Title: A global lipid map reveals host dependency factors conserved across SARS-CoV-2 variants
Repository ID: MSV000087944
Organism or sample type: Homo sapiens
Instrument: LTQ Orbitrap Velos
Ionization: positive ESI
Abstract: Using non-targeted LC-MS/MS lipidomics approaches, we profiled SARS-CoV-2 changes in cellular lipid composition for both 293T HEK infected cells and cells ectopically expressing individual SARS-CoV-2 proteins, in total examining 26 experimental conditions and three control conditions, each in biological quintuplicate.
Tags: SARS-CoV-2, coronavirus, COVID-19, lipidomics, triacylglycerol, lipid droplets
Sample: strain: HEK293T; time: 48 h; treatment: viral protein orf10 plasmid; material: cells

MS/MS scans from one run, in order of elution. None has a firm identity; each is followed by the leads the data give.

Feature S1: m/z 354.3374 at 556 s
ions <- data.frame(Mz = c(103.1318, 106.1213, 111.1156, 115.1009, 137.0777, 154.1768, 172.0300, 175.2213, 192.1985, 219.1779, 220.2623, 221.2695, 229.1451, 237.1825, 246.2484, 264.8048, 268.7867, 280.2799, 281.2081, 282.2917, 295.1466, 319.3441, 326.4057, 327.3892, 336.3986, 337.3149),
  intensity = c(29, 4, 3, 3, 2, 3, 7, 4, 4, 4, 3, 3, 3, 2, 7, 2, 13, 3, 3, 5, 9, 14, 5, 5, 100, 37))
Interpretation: The ion is C22H44NO2+. A better scan would help confirm this. Much of the strong signal is not assigned to this ion.

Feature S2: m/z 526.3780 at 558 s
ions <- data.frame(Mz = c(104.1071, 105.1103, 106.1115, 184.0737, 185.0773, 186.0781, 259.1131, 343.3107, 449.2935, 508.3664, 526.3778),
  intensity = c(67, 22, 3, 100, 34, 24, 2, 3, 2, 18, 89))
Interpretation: The ion is C26H55NO7P+. Class: Glycerophospholipids. The selected precursor is its M+2 isotope peak.

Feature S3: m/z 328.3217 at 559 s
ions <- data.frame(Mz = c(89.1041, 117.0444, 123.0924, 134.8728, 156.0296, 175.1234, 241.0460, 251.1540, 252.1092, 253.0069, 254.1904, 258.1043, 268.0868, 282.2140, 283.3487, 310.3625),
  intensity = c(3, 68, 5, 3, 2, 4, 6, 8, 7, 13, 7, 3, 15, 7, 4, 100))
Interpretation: Tentative composition C20H42NO2+. Much of the strong signal is not assigned to this ion.

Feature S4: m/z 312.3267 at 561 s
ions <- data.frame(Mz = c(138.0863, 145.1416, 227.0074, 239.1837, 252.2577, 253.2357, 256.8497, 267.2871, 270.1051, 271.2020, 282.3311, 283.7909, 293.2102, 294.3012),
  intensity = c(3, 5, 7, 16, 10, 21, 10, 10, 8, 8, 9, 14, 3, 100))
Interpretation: Tentative composition C20H42NO+. A better scan would help confirm this. Much of the strong signal is not assigned to this ion.

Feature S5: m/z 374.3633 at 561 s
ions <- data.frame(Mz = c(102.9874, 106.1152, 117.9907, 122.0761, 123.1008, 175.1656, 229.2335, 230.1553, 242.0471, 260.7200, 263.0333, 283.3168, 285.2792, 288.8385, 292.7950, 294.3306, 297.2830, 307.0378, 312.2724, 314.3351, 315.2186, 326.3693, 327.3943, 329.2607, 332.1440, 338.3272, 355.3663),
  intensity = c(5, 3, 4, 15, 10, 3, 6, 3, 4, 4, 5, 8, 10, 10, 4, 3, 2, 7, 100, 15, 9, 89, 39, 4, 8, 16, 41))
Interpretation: Tentative composition C22H48NO3+. Much of the strong signal is not assigned to this ion.

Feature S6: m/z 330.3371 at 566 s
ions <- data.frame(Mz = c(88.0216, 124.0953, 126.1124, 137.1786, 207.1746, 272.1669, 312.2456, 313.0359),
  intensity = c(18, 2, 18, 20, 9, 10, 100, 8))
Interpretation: Likely formula C20H40O2 ([M+NH4]+, ion C20H44NO2+). Much of the strong signal is not assigned to this ion.

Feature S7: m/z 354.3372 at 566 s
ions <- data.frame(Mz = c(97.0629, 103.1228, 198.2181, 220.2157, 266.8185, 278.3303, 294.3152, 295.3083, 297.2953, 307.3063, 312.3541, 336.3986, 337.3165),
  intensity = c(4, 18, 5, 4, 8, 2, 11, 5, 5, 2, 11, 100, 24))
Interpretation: Tentative composition C22H44NO2+. Much of the strong signal is not assigned to this ion.

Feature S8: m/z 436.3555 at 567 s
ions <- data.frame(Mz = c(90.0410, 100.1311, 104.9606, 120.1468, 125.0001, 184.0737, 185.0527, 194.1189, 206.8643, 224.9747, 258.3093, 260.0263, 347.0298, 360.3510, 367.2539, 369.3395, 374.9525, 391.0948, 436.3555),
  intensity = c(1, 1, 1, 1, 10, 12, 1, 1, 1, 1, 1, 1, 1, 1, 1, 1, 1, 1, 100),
  label = c(NA, NA, NA, NA, "C2H6O4P+", "C5H15NO4P+", NA, NA, NA, NA, NA, NA, NA, NA, NA, NA, NA, NA, "C23H51NO4P+ (precursor)"))
Interpretation: Tentative composition C23H51NO4P+.
Ranked candidates: 0.16 2-[hydroxy(octadecoxy)phosphoryl]oxyethyl-trimethylazanium, CCCCCCCCCCCCCCCCCCOP(=O)([O-])OCC[N+](C)(C)C as [M+H]+; 0.07 CCCCCCCCCCCCCCC(CCC)OP(=O)(O)OCC[N+](C)(C)C as [M]+; 0.06 CCCCCCCCCCCOP(=O)([O-])OCC[N+](C)(C)CCCCCCCC as [M+H]+; 0.05 CCCCCCCCCCCCCCCCC(C)OP(=O)(O)OCC[N+](C)(C)C as [M]+; 0.04 hexadecyl 1-(trimethylazaniumyl)butyl phosphate, CCCCCCCCCCCCCCCCOP(=O)([O-])OC(CCC)[N+](C)(C)C as [M+H]+; 0.62 none of these

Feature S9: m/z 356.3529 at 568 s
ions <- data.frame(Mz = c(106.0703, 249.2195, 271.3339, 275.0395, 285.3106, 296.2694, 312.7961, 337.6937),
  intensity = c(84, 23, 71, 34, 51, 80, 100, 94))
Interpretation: Tentative composition C22H46NO2+. Much of the strong signal is not assigned to this ion.

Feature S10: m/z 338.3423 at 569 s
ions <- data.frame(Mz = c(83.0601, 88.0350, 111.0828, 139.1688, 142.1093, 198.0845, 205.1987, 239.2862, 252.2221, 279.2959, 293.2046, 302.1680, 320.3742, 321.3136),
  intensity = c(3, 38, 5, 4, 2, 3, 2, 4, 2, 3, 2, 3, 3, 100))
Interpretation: The ion is C22H44NO+. A better scan would help confirm this.

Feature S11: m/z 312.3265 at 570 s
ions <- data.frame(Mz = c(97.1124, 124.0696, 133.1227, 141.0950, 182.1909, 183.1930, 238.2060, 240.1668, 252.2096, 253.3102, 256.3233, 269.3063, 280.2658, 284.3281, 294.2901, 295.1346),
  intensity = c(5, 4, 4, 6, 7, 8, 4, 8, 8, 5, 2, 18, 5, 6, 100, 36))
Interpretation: Tentative composition C20H42NO+. A better scan would help confirm this.

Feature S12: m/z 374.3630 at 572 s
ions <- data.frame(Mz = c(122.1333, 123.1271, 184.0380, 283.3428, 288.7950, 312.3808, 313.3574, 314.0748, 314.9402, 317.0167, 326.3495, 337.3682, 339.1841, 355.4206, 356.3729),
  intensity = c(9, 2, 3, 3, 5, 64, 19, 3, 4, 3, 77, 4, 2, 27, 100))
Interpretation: Tentative composition C22H48NO3+. A better scan would help confirm this. Much of the strong signal is not assigned to this ion.

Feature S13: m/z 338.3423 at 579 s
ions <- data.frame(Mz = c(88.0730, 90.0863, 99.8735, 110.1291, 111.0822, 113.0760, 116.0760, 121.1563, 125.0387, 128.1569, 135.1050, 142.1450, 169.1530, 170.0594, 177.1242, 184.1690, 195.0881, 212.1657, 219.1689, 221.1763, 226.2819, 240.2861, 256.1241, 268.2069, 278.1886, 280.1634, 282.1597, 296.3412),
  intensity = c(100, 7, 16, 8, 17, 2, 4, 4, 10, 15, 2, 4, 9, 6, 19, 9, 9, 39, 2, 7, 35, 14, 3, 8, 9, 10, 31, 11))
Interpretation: Tentative composition C22H44NO+. A better scan would help confirm this. Much of the strong signal is not assigned to this ion.

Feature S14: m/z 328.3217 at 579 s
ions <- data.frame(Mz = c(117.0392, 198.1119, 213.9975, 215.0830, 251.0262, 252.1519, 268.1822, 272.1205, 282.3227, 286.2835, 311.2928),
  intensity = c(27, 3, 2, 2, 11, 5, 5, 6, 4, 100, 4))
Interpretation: The ion is C20H42NO2+. Much of the strong signal is not assigned to this ion.

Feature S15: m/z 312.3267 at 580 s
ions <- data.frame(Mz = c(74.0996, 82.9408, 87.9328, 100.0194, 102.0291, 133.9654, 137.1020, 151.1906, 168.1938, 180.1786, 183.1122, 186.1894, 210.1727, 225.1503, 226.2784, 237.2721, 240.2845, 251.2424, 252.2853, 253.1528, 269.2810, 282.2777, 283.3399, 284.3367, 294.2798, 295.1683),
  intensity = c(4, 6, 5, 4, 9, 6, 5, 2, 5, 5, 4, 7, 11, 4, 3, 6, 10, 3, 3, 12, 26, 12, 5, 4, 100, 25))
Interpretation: Tentative composition C20H42NO+. A better scan would help confirm this. Much of the strong signal is not assigned to this ion.

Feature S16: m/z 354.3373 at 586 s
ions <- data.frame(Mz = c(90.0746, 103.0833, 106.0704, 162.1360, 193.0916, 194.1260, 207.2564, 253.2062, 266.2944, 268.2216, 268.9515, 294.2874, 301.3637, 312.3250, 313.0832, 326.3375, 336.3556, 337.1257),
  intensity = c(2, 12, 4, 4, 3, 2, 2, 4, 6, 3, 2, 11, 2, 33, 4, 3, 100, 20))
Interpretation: Tentative composition C22H44NO2+. Much of the strong signal is not assigned to this ion.
